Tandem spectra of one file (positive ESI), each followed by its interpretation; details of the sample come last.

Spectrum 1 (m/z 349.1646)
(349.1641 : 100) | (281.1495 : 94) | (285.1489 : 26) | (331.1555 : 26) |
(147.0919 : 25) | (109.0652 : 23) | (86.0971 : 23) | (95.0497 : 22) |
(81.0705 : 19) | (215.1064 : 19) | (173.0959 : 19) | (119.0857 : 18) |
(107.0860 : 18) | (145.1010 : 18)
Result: Neutral losses: H2O to 331.1555, CH2O2 + H2O to 285.1489. Small ions: 147.0919 C9H11N2+, 119.0857 C9H11+, 109.0652 C7H9O+, 107.0860 C8H11+, 95.0497 C6H7O+. Retention time: 312 s.

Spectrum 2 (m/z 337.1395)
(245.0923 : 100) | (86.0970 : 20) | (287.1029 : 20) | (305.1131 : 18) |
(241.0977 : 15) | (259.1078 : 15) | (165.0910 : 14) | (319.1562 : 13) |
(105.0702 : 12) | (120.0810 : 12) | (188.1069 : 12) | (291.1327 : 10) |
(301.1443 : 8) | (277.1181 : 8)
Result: Neutral losses: CH4O to 305.1131. Ranked ion formulas (unconfirmed): C16H21N2O6+ (score 0.88, explains 83%). The first would be C16H20N2O6 as [M+H]+. Under C16H21N2O6+: assigned ions: 305.1131 C15H17N2O5+, 287.1029 C15H15N2O4+, 277.1181 C14H17N2O4+, 259.1078 C14H15N2O3+, 245.0923 C13H13N2O3+, 241.0977 C14H13N2O2+, 188.1069 C12H14NO+, 165.0910 C10H13O2+, 120.0810 C8H10N+, 105.0702 C8H9+, 86.0970 C5H12N+. Retention time: 289 s.

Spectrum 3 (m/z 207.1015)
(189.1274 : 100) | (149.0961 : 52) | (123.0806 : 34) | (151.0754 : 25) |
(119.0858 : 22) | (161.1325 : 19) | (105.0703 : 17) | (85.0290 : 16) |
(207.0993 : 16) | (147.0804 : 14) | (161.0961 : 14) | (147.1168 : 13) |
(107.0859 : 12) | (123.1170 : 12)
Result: Ion formula C12H15O3+; adduct and structure open. Estimated probability 1.00. Retention time: 312 s.
Assigned peaks: 207.0993: precursor; 161.0961: C11H13O+ (CH2O2 lost); 151.0754: C9H11O2+ (C3H4O lost); 149.0961: C10H13O+ (C2H2O2 lost); 147.0804: C10H11O+ (C2H4O2 lost); 123.1170: C9H15+ (C3O3 lost); 123.0806: C8H11O+ (C4H4O2 lost); 119.0858: C9H11+ (C3H4O3 lost); 107.0859: C8H11+ (C4H4O3 lost); 105.0703: C8H9+ (C4H6O3 lost); 85.0290: C4H5O2+ (C8H10O lost)

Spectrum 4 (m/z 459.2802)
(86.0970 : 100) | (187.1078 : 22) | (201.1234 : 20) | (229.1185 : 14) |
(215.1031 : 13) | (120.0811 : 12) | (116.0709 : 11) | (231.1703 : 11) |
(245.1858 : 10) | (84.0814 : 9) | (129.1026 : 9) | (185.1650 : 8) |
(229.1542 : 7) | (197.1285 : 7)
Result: [M+H]+ of C21H38N4O7; a weak lead is CCC(C)C(N)C(=O)NC(CC(C)C)C(=O)NC(CC(=O)O)C(=O)NC(C(=O)O)C(C)C or something close to it. Class: Polypeptides. Estimated probability 0.52. Retention time: 283 s.
Assigned peaks: 245.1858: C12H25N2O3+; 231.1703: C11H23N2O3+; 229.1542: C11H21N2O3+; 229.1185: C10H17N2O4+; 215.1031: C9H15N2O4+; 201.1234: C9H17N2O3+; 197.1285: C10H17N2O2+; 187.1078: C8H15N2O3+; 185.1650: C10H21N2O+; 129.1026: C6H13N2O+; 120.0811: C8H10N+; 116.0709: C5H10NO2+; 86.0970: C5H12N+; 84.0814: C5H10N+

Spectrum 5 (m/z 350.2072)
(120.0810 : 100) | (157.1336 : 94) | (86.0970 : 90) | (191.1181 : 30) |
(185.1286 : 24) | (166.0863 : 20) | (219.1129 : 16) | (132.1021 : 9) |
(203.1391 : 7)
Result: [M+H]+ of C18H27N3O4; a weak lead is Ala-Phe-Ile, CCC(C)C(NC(=O)C(Cc1ccccc1)NC(=O)C(C)N)C(=O)O or something close to it. Estimated probability 0.52. Retention time: 285 s.
Assigned peaks: 219.1129: C12H15N2O2+ (C6H13NO2 lost); 203.1391: C9H19N2O3+ (C9H9NO lost); 191.1181: C11H15N2O+ (C7H13NO3 lost); 185.1286: C9H17N2O2+ (C9H11NO2 lost); 166.0863: C9H12NO2+ (C9H16N2O2 lost); 157.1336: C8H17N2O+ (C10H11NO3 lost); 132.1021: C6H14NO2+; 120.0810: C8H10N+; 86.0970: C5H12N+
Chance of each structure for C18H27N3O4 [M+H]+: Ala-Phe-Leu, CC(C)CC(NC(=O)C(Cc1ccccc1)NC(=O)C(C)N)C(=O)O, p=16%; Ala-Phe-Ile, CCC(C)C(NC(=O)C(Cc1ccccc1)NC(=O)C(C)N)C(=O)O, p=12%; not listed, p=72%

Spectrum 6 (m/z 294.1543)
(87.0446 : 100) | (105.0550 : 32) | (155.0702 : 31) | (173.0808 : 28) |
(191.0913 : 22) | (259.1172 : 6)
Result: [M+NH4]+ of C12H20O7; best candidate, uncertain: 3R-[3R-(3R-Hydroxybutyryloxy)-butyryloxy)buteric acid, CC(O)CC(=O)OC(C)CC(=O)OC(C)CC(=O)O. Class: Carboxylic acids and derivatives. Estimated probability 0.70. Retention time: 288 s.
Assigned peaks: 259.1172: C12H19O6+ (H2O + NH3 lost); 191.0913: C8H15O5+ (C4H9NO2 lost); 173.0808: C8H13O4+ (C4H11NO3 lost); 155.0702: C8H11O3+ (C4H13NO4 lost); 105.0550: C4H9O3+ (C8H15NO4 lost); 87.0446: C4H7O2+
Chance of each structure for C12H20O7 [M+NH4]+: 3R-[3R-(3R-Hydroxybutyryloxy)-butyryloxy)buteric acid, CC(O)CC(=O)OC(C)CC(=O)OC(C)CC(=O)O, p=70%; not listed, p=30%

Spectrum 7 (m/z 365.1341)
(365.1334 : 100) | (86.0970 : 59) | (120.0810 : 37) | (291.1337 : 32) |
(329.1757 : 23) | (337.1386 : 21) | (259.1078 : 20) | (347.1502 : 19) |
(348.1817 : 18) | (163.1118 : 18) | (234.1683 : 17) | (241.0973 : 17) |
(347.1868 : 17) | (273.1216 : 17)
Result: Best ion formula, uncertain: C17H21N2O7+. This scan alone may not settle the call. Estimated probability 0.80. Retention time: 289 s.
Assigned peaks: 365.1334: precursor; 337.1386: C16H21N2O6+ (CO lost); 291.1337: C15H19N2O4+ (C2H2O3 lost); 259.1078: C14H15N2O3+ (C3H6O4 lost); 241.0973: C14H13N2O2+ (C3H8O5 lost); 163.1118: C11H15O+; 120.0810: C8H10N+; 86.0970: C5H12N+

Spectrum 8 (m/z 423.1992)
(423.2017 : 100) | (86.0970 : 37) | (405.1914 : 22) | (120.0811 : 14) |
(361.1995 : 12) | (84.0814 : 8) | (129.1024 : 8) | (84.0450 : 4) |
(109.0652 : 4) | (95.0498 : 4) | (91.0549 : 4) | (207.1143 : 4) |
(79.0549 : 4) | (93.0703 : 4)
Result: Small ions: 129.1024 C6H13N2O+, 120.0811 C8H10N+, 109.0652 C7H9O+, 93.0703 C7H9+, 86.0970 C5H12N+. Often a marker: 120.0811 (phenylalanine immonium), 86.0970 (leucine or isoleucine immonium); isomers are possible. Retention time: 283 s.

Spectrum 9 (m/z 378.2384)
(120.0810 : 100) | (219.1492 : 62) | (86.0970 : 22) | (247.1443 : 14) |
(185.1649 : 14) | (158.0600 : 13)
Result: [M+H]+ of C20H31N3O4; a weak lead is Val-Ile-Phe, CCC(C)C(NC(=O)C(N)C(C)C)C(=O)NC(Cc1ccccc1)C(=O)O or something close to it. Class: Polypeptides. This scan alone may not settle the call. Estimated probability 0.52. Retention time: 307 s.
Assigned peaks: 247.1443: C14H19N2O2+ (C6H13NO2 lost); 219.1492: C13H19N2O+ (C7H13NO3 lost); 185.1649: C10H21N2O+ (C10H11NO3 lost); 158.0600: C10H8NO+; 120.0810: C8H10N+; 86.0970: C5H12N+
Chance of each structure for C20H31N3O4 [M+H]+: Val-Leu-Phe, CC(C)CC(NC(=O)C(N)C(C)C)C(=O)NC(Cc1ccccc1)C(=O)O, p=17%; Val-Ile-Phe, CCC(C)C(NC(=O)C(N)C(C)C)C(=O)NC(Cc1ccccc1)C(=O)O, p=7%; not listed, p=76%

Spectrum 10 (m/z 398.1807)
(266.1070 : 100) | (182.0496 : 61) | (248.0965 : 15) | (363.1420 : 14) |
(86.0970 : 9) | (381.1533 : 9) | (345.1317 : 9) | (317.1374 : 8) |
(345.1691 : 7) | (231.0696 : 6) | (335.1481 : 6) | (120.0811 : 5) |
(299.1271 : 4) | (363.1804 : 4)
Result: Ion formula C19H28NO8+; adduct and structure open. This scan alone may not settle the call. Much of the strong signal is not assigned to this ion. Retention time: 299 s.

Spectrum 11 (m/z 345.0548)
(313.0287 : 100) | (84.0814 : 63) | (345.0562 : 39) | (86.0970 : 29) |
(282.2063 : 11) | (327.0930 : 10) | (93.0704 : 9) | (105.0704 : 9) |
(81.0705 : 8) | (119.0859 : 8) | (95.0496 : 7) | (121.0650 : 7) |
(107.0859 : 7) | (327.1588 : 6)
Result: Neutral losses: CH4O to 313.0287. Small ions: 121.0650 C8H9O+, 119.0859 C9H11+, 107.0859 C8H11+, 105.0704 C8H9+, 95.0496 C6H7O+, 93.0704 C7H9+, 86.0970 C5H12N+, 84.0814 C5H10N+. Often a marker: 86.0970 (leucine or isoleucine immonium), 84.0814 (lysine or pipecolate immonium); isomers are possible. Ranked ion formulas (unconfirmed): C17H15ClN2O2P+ (score 0.14, explains 83%); C18H15Cl2N2O+ (score 0.13, explains 76%). Retention time: 297 s.

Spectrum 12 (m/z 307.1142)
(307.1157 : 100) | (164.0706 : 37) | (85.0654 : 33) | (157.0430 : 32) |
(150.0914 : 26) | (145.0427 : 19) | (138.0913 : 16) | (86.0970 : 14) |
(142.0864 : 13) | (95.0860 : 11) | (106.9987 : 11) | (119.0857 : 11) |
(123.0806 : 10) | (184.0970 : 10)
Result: Ranked ion formulas (unconfirmed): C12H23N2O3S2+ (score 0.57, explains 92%). The first would be C12H22N2O3S2 as [M+H]+. Under C12H23N2O3S2+: assigned ions: 184.0970 C9H14NO3+, 164.0706 C9H10NO2+, 157.0430 C6H9N2OS+, 150.0914 C9H12NO+, 145.0427 C5H9N2OS+, 142.0864 C7H12NO2+, 138.0913 C8H12NO+, 123.0806 C8H11O+, 119.0857 C9H11+, 106.9987 C3H7S2+, 95.0860 C7H11+, 86.0970 C5H12N+, 85.0654 C5H9O+. Retention time: 278 s.

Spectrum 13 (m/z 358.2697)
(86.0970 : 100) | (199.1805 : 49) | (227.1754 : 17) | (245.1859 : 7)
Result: Ion C18H36N3O4+, likely [M+H]+ of C18H35N3O4; structure open. Estimated probability 0.97. Retention time: 304 s.
Assigned peaks: 245.1859: C12H25N2O3+ (C6H11NO lost); 227.1754: C12H23N2O2+ (C6H13NO2 lost); 199.1805: C11H23N2O+ (C7H13NO3 lost); 86.0970: C5H12N+
Chance of each structure for C18H35N3O4 [M+H]+: Leu-leu-leu, CC(C)CC(N)C(=O)NC(CC(C)C)C(=O)NC(CC(C)C)C(=O)O, p=15%; Ile-Ile-Ile, CCC(C)C(N)C(=O)NC(C(=O)NC(C(=O)O)C(C)CC)C(C)CC, p=4%; not listed, p=81%

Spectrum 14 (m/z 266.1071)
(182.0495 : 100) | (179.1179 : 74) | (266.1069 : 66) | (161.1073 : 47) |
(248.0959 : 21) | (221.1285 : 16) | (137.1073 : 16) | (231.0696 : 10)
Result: [M+H]+ of C11H15N5OS, probably CSc1nc(NCC=C(C)CO)c2[nH]cnc2n1. Class: Imidazopyrimidines. Estimated probability 0.74. Retention time: 277 s.
Assigned peaks: 266.1069: precursor; 248.0959: C11H14N5S+ (H2O lost); 231.0696: C11H11N4S+ (H2O + NH3 lost); 182.0495: C6H8N5S+ (*Nc1nc(SC)nc2nc[nH]c12); 179.1179: C10H15N2O+ (CHN3S lost); 161.1073: C10H13N2+ (CH3N3OS lost); 137.1073: C8H13N2+ (C3H3N3OS lost)
Chance of each structure for C11H15N5OS [M+H]+: CSc1nc(NCC=C(C)CO)c2[nH]cnc2n1, p=74%; not listed, p=26%

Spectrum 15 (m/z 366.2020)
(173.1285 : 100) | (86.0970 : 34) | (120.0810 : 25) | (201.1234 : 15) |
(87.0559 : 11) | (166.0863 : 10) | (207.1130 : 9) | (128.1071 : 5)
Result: [M+H]+ of C18H27N3O5; a weak lead is Ser-Leu-Phe, CC(C)CC(NC(=O)C(N)CO)C(=O)NC(Cc1ccccc1)C(=O)O or something close to it. Class: Polypeptides. Estimated probability 0.53. Retention time: 279 s.
Assigned peaks: 207.1130: C11H15N2O2+ (C7H13NO3 lost); 201.1234: C9H17N2O3+ (C9H11NO2 lost); 173.1285: C8H17N2O2+ (C10H11NO3 lost); 166.0863: C9H12NO2+; 128.1071: C7H14NO+; 120.0810: C8H10N+; 87.0559: C3H7N2O+; 86.0970: C5H12N+
Chance of each structure for C18H27N3O5 [M+H]+: Ser-Leu-Phe, CC(C)CC(NC(=O)C(N)CO)C(=O)NC(Cc1ccccc1)C(=O)O, p=26%; Ser-Ile-Phe, CCC(C)C(NC(=O)C(N)CO)C(=O)NC(Cc1ccccc1)C(=O)O, p=7%; not listed, p=67%

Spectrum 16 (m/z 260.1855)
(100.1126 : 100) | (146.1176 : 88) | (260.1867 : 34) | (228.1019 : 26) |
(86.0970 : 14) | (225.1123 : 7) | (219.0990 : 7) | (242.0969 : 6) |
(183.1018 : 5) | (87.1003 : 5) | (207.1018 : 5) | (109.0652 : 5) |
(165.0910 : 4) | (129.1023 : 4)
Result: Best ion formula, uncertain: C13H26NO4+. Estimated probability 0.82. Retention time: 284 s.
Assigned peaks: 260.1867: precursor; 183.1018: C10H15O3+ (C3H11NO lost); 165.0910: C10H13O2+ (C3H13NO2 lost); 146.1176: C7H16NO2+ (C6H10O2 lost); 109.0652: C7H9O+ (C6H17NO3 lost); 100.1126: C6H14N+ (C7H12O4 lost); 86.0970: C5H12N+ (C8H14O4 lost)

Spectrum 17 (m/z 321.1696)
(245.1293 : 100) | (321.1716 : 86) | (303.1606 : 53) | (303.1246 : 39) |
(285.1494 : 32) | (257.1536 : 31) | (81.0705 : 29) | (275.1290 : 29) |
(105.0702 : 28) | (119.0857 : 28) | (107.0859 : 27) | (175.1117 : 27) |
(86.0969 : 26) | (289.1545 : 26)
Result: Neutral losses: H2O to 303.1606, 2 H2O to 285.1494, C2H6O to 275.1290, CH2O2 + H2O to 257.1536. Small ions: 119.0857 C9H11+, 107.0859 C8H11+, 105.0702 C8H9+, 86.0969 C5H12N+, 81.0705 C6H9+. Often a marker: 86.0969 (leucine or isoleucine immonium); isomers are possible. Retention time: 310 s.

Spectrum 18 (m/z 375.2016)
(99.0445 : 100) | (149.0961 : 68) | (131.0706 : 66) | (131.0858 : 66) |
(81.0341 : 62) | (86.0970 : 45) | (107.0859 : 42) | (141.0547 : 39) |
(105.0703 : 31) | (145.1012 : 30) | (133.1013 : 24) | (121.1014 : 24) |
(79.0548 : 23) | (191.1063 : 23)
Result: Small ions: 149.0961 C10H13O+, 141.0547 C7H9O3+, 131.0706 C6H11O3+, 107.0859 C8H11+, 105.0703 C8H9+, 99.0445 C5H7O2+, 86.0970 C5H12N+, 81.0341 C5H5O+, 79.0548 C6H7+. Often a marker: 86.0970 (leucine or isoleucine immonium); isomers are possible. Retention time: 276 s.

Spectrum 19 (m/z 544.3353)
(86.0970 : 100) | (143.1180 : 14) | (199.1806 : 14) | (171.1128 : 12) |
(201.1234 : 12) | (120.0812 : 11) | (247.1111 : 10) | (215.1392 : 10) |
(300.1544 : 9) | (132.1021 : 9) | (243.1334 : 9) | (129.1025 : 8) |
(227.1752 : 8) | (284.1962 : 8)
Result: Ion C25H46N5O8+, likely [M+H]+ of C25H45N5O8; structure open. Estimated probability 0.82. Retention time: 300 s.
Assigned peaks: 284.1962: C14H26N3O3+; 247.1111: C18H15O+; 243.1334: C11H19N2O4+; 227.1752: C12H23N2O2+; 215.1392: C10H19N2O3+; 201.1234: C9H17N2O3+; 199.1806: C11H23N2O+; 171.1128: C8H15N2O2+; 143.1180: C7H15N2O+; 132.1021: C6H14NO2+; 129.1025: C6H13N2O+; 120.0812: C8H10N+; 86.0970: C5H12N+

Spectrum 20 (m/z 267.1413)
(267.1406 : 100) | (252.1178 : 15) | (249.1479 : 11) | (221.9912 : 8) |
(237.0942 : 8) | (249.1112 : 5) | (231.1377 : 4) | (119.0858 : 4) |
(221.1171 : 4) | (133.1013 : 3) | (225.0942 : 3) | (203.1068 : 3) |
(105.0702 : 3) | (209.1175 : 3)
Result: Best ion formula, uncertain: C15H23O2S+. This spectrum alone may not be enough to confirm it. Estimated probability 0.73. Retention time: 309 s.
Assigned peaks: 267.1406: precursor; 252.1178: C14H20O2S+•; 237.0942: C13H17O2S+ (C2H6 lost); 231.1377: C15H19O2+ (H4S lost); 225.0942: C12H17O2S+ (C3H6 lost); 203.1068: C13H15O2+ (C2H8S lost); 119.0858: C9H11+ (C6H12O2S lost); 105.0702: C8H9+ (C7H14O2S lost)

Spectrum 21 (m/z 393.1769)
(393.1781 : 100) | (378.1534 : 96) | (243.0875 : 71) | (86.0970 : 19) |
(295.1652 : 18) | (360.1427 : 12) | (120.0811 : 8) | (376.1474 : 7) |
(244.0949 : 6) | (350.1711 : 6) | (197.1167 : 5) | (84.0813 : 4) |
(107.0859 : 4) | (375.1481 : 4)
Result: [M+H]+ of C18H24N4O6, probably Cc1cc2c(cc1C)N(CC(O)C(O)C(O)CO)c1[nH]c(=O)[nH]c(=O)c1N2C. Estimated probability 0.70. Retention time: 292 s.
Assigned peaks: 393.1781: precursor; 378.1534: C17H22N4O6+•; 360.1427: C17H20N4O5+•; 350.1711: C17H24N3O5+ (HNCO lost); 295.1652: C15H23N2O4+ (C3H2N2O2 lost); 197.1167: C11H17O3+ (C7H8N4O3 lost); 120.0811: C8H10N+; 107.0859: C8H11+; 86.0970: C5H12N+; 84.0813: C5H10N+
Chance of each structure for C18H24N4O6 [M+H]+: Cc1cc2c(cc1C)N(CC(O)C(O)C(O)CO)c1[nH]c(=O)[nH]c(=O)c1N2C, p=70%; not listed, p=30%

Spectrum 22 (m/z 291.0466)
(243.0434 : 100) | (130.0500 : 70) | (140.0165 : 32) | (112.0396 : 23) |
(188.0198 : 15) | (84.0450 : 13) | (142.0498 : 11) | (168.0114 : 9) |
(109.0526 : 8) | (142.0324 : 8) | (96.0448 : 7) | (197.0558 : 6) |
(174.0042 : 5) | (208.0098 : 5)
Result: Ion C10H15N2O4S2+, likely [M+H]+ of C10H14N2O4S2; structure open. Class: Carboxylic acids and derivatives. Estimated probability 0.72. Retention time: 295 s.
Assigned peaks: 243.0434: C9H11N2O4S+ (CH4S lost); 208.0098: C6H10NO3S2+ (C4H5NO lost); 197.0558: C8H9N2O4+ (C2H6S2 lost); 188.0198: C7H10NOS2+ (C3H5NO3 lost); 174.0042: C6H8NOS2+ (C4H7NO3 lost); 168.0114: C7H6NO2S+ (C3H9NO2S lost); 142.0498: C6H8NO3+ (C4H7NOS2 lost); 142.0324: C6H8NOS+ (C4H7NO3S lost); 140.0165: C6H6NOS+ (C4H9NO3S lost); 130.0500: C5H8NO3+ (C5H7NOS2 lost); 112.0396: C5H6NO2+ (C5H9NO2S2 lost); 96.0448: C5H6NO+ (C5H9NO3S2 lost); 84.0450: C4H6NO+

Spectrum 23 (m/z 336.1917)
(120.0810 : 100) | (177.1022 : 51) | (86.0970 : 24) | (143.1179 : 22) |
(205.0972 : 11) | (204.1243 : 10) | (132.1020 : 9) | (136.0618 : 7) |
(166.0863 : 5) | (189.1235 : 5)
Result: [M+H]+ of C17H25N3O4; a weak lead is Gly-Leu-Phe, CC(C)CC(NC(=O)CN)C(=O)NC(Cc1ccccc1)C(=O)O or something close to it. Estimated probability 0.51. Retention time: 277 s.
Assigned peaks: 205.0972: C11H13N2O2+ (C6H13NO2 lost); 189.1235: C8H17N2O3+ (C9H9NO lost); 177.1022: C10H13N2O+ (C7H13NO3 lost); 166.0863: C9H12NO2+ (C8H14N2O2 lost); 143.1179: C7H15N2O+ (C10H11NO3 lost); 132.1020: C6H14NO2+; 120.0810: C8H10N+; 86.0970: C5H12N+
Chance of each structure for C17H25N3O4 [M+H]+: Gly-Leu-Phe, CC(C)CC(NC(=O)CN)C(=O)NC(Cc1ccccc1)C(=O)O, p=29%; Gly-Phe-Leu, CC(C)CC(NC(=O)C(Cc1ccccc1)NC(=O)CN)C(=O)O, p=5%; Gly-Phe-Ile, CCC(C)C(NC(=O)C(Cc1ccccc1)NC(=O)CN)C(=O)O, p=5%; Gly-Ile-Phe, CCC(C)C(NC(=O)CN)C(=O)NC(Cc1ccccc1)C(=O)O, p=5%; not listed, p=56%

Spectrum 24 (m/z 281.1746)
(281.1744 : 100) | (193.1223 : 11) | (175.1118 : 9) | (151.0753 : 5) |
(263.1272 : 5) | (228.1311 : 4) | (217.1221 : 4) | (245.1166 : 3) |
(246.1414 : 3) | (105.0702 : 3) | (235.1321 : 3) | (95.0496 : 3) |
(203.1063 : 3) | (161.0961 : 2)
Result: Neutral losses: C2H6O to 235.1321. Ranked ion formulas (unconfirmed): C16H25O4+ (score 0.87, explains 70%). The first would be C16H24O4 as [M+H]+. Under C16H25O4+: main product ions: 235.1321 C14H19O3+, 217.1221 C14H17O2+, 203.1063 C13H15O2+, 193.1223 C12H17O2+, 175.1118 C12H15O+, 161.0961 C11H13O+, 151.0753 C9H11O2+, 105.0702 C8H9+, 95.0496 C6H7O+. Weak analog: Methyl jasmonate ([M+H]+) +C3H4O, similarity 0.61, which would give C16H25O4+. Retention time: 293 s.

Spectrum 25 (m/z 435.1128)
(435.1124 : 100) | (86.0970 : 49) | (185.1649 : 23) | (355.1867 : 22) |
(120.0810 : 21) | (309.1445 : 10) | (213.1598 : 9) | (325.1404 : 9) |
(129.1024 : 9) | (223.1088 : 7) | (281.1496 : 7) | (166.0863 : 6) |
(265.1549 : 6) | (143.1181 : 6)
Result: Small ions: 143.1181 C7H15N2O+, 129.1024 C6H13N2O+, 120.0810 C8H10N+, 86.0970 C5H12N+. Often a marker: 120.0810 (phenylalanine immonium), 86.0970 (leucine or isoleucine immonium); isomers are possible. Retention time: 280 s.

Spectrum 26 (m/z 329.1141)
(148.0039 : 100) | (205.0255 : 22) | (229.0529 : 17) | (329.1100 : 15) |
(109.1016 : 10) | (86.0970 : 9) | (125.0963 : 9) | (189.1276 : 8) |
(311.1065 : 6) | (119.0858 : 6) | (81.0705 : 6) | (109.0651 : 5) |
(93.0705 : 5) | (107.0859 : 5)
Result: Best ion formula, uncertain: C12H22N2NaO5S+. Estimated probability 0.70. Retention time: 306 s.
Assigned peaks: 229.0529: C10H13O4S+ (C2H9N2NaO lost); 205.0255: C4H10N2NaO4S+ (C8H12O lost); 125.0963: C8H13O+; 119.0858: C9H11+; 109.1016: C8H13+; 109.0651: C7H9O+; 107.0859: C8H11+; 93.0705: C7H9+; 86.0970: C5H12N+; 81.0705: C6H9+
Chance of each structure for C12H22N2O5S [M+Na]+: CCCCCC=CC(=O)NCC(=O)NCCS(=O)(=O)O (in silico), p=18%; not listed, p=82%

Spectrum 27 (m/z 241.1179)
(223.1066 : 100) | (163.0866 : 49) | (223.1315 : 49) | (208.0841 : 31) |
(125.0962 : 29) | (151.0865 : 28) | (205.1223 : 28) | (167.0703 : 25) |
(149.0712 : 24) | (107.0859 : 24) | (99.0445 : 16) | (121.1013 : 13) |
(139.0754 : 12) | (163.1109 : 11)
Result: Ion C11H17N2O4+, likely [M+H]+ of C11H16N2O4; structure open. Estimated probability 0.97. Retention time: 290 s.
Assigned peaks: 208.0841: C10H12N2O3+•; 167.0703: C9H11O3+ (C2H6N2O lost); 163.0866: C9H11N2O+ (C2H6O3 lost); 151.0865: C8H11N2O+ (C3H6O3 lost); 149.0712: C8H9N2O+ (C3H8O3 lost); 139.0754: C8H11O2+ (C3H6N2O2 lost); 125.0962: C8H13O+ (C3H4N2O3 lost); 107.0859: C8H11+ (C3H6N2O4 lost); 99.0445: C5H7O2+ (C6H10N2O2 lost)

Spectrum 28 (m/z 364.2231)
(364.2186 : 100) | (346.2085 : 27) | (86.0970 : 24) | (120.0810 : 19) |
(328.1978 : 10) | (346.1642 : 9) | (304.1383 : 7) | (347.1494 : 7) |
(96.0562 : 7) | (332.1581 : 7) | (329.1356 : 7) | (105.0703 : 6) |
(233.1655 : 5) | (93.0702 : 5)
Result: Small ions: 120.0810 C8H10N+, 105.0703 C8H9+, 96.0562 C4H6N3+, 93.0702 C7H9+. Often a marker: 120.0810 (phenylalanine immonium); isomers are possible. Retention time: 302 s.

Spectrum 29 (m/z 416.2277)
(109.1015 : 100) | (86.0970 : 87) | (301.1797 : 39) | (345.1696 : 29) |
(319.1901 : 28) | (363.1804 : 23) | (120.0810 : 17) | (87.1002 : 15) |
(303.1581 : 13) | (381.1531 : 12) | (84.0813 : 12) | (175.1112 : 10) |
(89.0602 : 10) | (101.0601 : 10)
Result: Best ion formula, uncertain: C20H34NO8+. Estimated probability 0.77. Retention time: 294 s.
Assigned peaks: 363.1804: C20H27O6+ (2 H2O + NH3 lost); 345.1696: C20H25O5+ (H9NO3 lost); 319.1901: C19H27O4+ (CH7NO4 lost); 301.1797: C19H25O3+ (CH9NO5 lost); 175.1112: C12H15O+; 109.1015: C8H13+; 101.0601: C5H9O2+; 89.0602: C4H9O2+

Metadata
Source given for the study: environmental samples
MS platform: Q Exactive
Study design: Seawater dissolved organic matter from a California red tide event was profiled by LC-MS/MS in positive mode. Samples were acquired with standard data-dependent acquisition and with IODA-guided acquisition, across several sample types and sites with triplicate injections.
Method: IODA acquisition, positive mode
Material: seawater dissolved organic matter
Study: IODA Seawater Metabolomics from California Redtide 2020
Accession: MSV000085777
